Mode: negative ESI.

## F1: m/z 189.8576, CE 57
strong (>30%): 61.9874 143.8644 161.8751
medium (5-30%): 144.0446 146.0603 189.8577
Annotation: Reads as inorganic or metal-containing ion. A better scan would help confirm this. (p = 0.78). Eluted at 0.6 min.

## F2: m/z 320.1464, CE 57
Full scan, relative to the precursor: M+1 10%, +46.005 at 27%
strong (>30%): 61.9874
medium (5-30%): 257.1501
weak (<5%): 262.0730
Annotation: Best ion formula, uncertain: C12H22N3O7-. (p = 0.52). Eluted at 0.6 min.

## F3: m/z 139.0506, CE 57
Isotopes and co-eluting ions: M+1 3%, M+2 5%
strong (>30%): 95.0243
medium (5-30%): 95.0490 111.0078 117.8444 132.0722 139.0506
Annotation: Ion C6H7N2O2-, likely [M-H]- of C6H8N2O2; structure open. A better scan would help confirm this. (p = 0.84). Eluted at 0.6 min.
Fragment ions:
- 95.0243: C4H3N2O- loss of C2H4O
- 139.0506: C6H7N2O2- precursor

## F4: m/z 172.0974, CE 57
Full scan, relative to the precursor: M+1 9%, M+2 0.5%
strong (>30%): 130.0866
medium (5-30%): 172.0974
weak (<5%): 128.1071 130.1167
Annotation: Tentatively N-acetyl-l-leucine, CC(=O)NC(CC(C)C)C(=O)O or a related isomer (C8H15NO3, [M-H]-). Likely class: Carboxylic acids and derivatives. (p = 0.52). Eluted at 0.7 min.
Fragment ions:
- 130.0866: C6H12NO2- loss of C2H2O
- 172.0974: C8H14NO3- precursor
Possible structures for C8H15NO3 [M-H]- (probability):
- N-acetyl-l-leucine, CC(=O)NC(CC(C)C)C(=O)O: 0.52
- N-Acetyl-allo-isoleucine, CCC(C)C(NC(C)=O)C(=O)O: 0.19
- none of these: 0.29

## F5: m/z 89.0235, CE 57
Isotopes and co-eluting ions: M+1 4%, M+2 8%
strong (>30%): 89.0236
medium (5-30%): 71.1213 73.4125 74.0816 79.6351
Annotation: Best ion formula, uncertain: C3H5O3-. May be an in-source fragment. Eluted at 0.7 min.

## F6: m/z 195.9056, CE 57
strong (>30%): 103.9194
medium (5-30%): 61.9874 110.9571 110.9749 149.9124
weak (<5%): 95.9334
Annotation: Reads as inorganic or metal-containing ion. (p = 0.80). Eluted at 0.7 min.

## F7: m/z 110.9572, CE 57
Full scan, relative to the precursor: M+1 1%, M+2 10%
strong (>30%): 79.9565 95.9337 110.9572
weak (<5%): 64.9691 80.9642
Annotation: Tentatively (sulfanylsulfonyl)methane, CS(=O)(=O)S (CH4O2S2, [M-H]-). Likely class: Sulfonyls. (p = 0.53). Eluted at 0.7 min.
Possible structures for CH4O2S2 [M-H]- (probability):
- (sulfanylsulfonyl)methane, CS(=O)(=O)S: 0.53
- sulfinosulfanylmethane, CSS(=O)O: 0.14
- none of these: 0.33

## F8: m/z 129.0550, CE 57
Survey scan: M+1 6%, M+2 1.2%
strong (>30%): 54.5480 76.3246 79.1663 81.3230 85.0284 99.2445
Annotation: Ion formula C6H9O3-; adduct and structure open. A better scan would help confirm this. Some main peaks are unassigned, so the spectrum may be mixed. Eluted at 0.7 min.

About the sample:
MS platform: Thermo Q Exactive HF hybrid Orbitrap
Run type: medium control
Dose: 20 µM
Medium: Brain Heart Infusion
Material: bacterial growth medium
Treatment: Piroxicam
Study: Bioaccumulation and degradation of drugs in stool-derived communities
